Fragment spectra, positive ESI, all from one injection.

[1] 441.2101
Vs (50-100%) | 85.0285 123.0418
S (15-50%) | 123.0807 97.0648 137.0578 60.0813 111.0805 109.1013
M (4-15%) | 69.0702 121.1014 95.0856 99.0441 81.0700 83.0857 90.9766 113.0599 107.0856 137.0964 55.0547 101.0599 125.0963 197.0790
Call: Ion formula probably C20H34NaO9+. Confidence 0.55. Eluted at 4.5 min.
Assigned peaks: 197.0790 C8H14NaO4+; 137.0964 C9H13O+; 137.0578 C6H10NaO2+; 125.0963 C8H13O+; 123.0418 C5H8NaO2+; 113.0599 C6H9O2+; 111.0805 C7H11O+; 109.1013 C8H13+; 107.0856 C8H11+; 101.0599 C5H9O2+; 99.0441 C5H7O2+; 97.0648 C6H9O+; 95.0856 C7H11+; 85.0285 C4H5O2+; 83.0857 C6H11+; 81.0700 C6H9+; 69.0702 C5H9+; 55.0547 C4H7+

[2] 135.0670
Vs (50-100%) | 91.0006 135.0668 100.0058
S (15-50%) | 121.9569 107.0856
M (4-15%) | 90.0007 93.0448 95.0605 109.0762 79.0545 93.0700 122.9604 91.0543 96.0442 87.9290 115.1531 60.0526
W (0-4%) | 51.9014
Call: Fragments with one fitting formula: 93.0700 C7H9+, 93.0448 C5H5N2+, 91.0543 C7H7+, 79.0545 C6H7+. No confident formula. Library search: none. Eluted at 8.3 min.

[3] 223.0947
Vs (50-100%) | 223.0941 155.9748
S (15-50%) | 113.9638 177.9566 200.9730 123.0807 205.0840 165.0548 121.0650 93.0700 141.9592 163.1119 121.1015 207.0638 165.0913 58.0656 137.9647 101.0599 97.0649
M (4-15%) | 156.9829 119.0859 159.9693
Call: Ion formula probably C10H16NaO4+. This ion alone may not settle the call. Eluted at 2.1 min.

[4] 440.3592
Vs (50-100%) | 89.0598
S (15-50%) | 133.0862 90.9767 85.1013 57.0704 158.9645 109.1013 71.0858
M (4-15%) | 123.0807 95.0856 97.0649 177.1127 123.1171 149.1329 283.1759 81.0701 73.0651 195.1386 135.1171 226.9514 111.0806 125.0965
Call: Tentatively CCCCCCCCCCOCCOCCOCCOCCOCCOCCO or a related isomer (C22H46O7, [M+NH4]+). Class: Organooxygen compounds. Confidence 0.60. Eluted at 5.4 min.
Possible structures for C22H46O7 [M+NH4]+ (probability): CCCCCCCCCCOCCOCCOCCOCCOCCOCCO: 60%; CC(C)CCCCCCCOCCOCCOCCOCCOCCOCCO: 3%; none of these: 37%
Assigned peaks: 283.1759 C12H27O7+; 195.1386 C12H19O2+; 177.1127 C8H17O4+; 149.1329 C11H17+; 135.1171 C10H15+; 133.0862 C6H13O3+; 125.0965 C8H13O+; 123.1171 C9H15+; 111.0806 C7H11O+; 109.1013 C8H13+; 97.0649 C6H9O+; 95.0856 C7H11+; 89.0598 C4H9O2+; 85.1013 C6H13+; 81.0701 C6H9+; 73.0651 C4H9O+; 71.0858 C5H11+; 57.0704 C4H9+

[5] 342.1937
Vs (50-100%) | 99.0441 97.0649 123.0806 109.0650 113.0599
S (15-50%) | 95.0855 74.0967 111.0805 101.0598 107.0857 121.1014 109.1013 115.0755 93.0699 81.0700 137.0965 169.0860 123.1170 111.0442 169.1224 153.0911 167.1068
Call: Fragments with one fitting formula: 169.1224 C10H17O2+, 137.0965 C9H13O+, 123.1170 C9H15+, 115.0755 C6H11O2+, 113.0599 C6H9O2+, 111.0805 C7H11O+, 111.0442 C6H7O2+, 109.1013 C8H13+, 109.0650 C7H9O+, 107.0857 C8H11+, 101.0598 C5H9O2+, 99.0441 C5H7O2+, 97.0649 C6H9O+, 95.0855 C7H11+, 93.0699 C7H9+, 81.0700 C6H9+, 74.0967 C4H12N+. No confident formula. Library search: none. Eluted at 3.7 min.

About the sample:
Organism: Mus musculus
Mass spectrometer: Q Exactive
This injection: material: feces; treatment: mono-colonized with Lactobacillus plantarum
Dataset: Mono-Colonized GF Reporter Mice
Repository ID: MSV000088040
